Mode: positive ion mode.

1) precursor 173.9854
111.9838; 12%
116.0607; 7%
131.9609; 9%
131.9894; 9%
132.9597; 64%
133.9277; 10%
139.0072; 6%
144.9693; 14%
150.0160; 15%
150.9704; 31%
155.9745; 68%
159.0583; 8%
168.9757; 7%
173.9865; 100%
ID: Tentative composition C5H4NO4S+. Eluted at 1.7 min.
Annotated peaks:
  111.9838: C4H2NOS+ (loss of CH2O3)
  132.9597: C3HO4S+ (loss of C2H3N)
  173.9865: C5H4NO4S+ (precursor)

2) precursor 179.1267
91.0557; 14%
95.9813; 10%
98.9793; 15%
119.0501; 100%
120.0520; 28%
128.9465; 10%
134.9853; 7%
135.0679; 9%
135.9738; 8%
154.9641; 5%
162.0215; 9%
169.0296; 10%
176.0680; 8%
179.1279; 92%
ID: Tentative composition C11H16NO+. What was isolated is the M+1 isotope of that ion. Eluted at 1.7 min.

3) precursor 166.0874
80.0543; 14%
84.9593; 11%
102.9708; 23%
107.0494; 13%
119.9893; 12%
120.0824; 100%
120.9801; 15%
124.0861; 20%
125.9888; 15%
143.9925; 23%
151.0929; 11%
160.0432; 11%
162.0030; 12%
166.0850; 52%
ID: Tentative composition C9H12NO2+. This scan alone may not settle the call. Eluted at 1.7 min.

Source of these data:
Acquired on: maXis
This injection: run type: blank
Project: CalTech murine model autism study
Accession: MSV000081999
